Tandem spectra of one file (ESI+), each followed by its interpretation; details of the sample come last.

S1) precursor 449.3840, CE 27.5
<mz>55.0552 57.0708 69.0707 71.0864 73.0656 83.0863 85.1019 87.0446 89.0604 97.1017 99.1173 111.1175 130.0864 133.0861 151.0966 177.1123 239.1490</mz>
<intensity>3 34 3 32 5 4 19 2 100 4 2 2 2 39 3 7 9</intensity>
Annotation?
[M+H]+ of C25H52O6; a weak lead is CCCCCCCCCCCCCCCOCCOCCOCCOCCOCCO or something close to it. Likely class: Organooxygen compounds. Confidence 0.63.
Candidates for C25H52O6 [M+H]+, with the chance of each: 0.63 CCCCCCCCCCCCCCCOCCOCCOCCOCCOCCO; 0.37 other
Peak assignments: 57.0708 C4H9+; 71.0864 C5H11+; 73.0656 C4H9O+; 85.1019 C6H13+; 239.1490 C10H23O6+

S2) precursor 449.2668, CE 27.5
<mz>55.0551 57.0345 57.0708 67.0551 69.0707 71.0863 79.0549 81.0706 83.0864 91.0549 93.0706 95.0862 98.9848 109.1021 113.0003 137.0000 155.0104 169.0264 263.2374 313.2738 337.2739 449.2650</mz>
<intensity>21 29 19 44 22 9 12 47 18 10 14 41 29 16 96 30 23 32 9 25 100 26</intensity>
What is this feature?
Ion C22H42O7P+, likely [M+H]+ of C22H41O7P; structure open. Confidence 0.89.
Candidates for C22H41O7P [M+H]+, with the chance of each: 0.53 CCCCCC=CCC=CCCCCCCCC(=O)OCC(O)COP(=O)(O)OC; 0.04 CCCCCC=CCC=CCCCCCCCC(=O)OC(CO)COP(=O)(O)OC (in silico); 0.43 other
Peak assignments: 55.0551 C4H7+; 57.0345 C3H5O+; 57.0708 C4H9+; 67.0551 C5H7+; 69.0707 C5H9+; 71.0863 C5H11+; 79.0549 C6H7+; 81.0706 C6H9+; 83.0864 C6H11+; 91.0549 C7H7+; 93.0706 C7H9+; 95.0862 C7H11+; 98.9848 H4O4P+; 109.1021 C8H13+; 113.0003 CH6O4P+; 137.0000 C3H6O4P+; 155.0104 C3H8O5P+; 169.0264 C4H10O5P+; 263.2374 C18H31O+; 313.2738 C19H37O3+; 337.2739 C21H37O3+; 449.2650 C22H42O7P+ precursor

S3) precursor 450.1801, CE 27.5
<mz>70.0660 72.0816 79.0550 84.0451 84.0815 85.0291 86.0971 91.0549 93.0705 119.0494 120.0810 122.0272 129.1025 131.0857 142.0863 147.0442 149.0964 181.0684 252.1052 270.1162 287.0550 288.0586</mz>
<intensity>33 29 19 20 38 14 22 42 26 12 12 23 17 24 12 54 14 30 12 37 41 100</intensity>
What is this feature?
Precursor loses C6H12O6 to 270.1162. Fragments with one fitting formula: 149.0964 C10H13O+, 142.0863 C7H12NO2+, 131.0857 C10H11+, 129.1025 C6H13N2O+, 120.0810 C8H10N+, 93.0705 C7H9+, 91.0549 C7H7+, 86.0971 C5H12N+, 85.0291 C4H5O2+, 84.0815 C5H10N+, 84.0451 C4H6NO+, 79.0550 C6H7+. Often a marker: 91.0549 (benzyl or tropylium), 86.0971 (leucine or isoleucine immonium), 84.0815 (lysine or pipecolate immonium); isomers are possible.

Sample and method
Species named by the depositors: Lycium chinense
Instrument: Q Exactive
Study: Reference metabolome of Lycium chinense, several tissues, redundant spectra removed
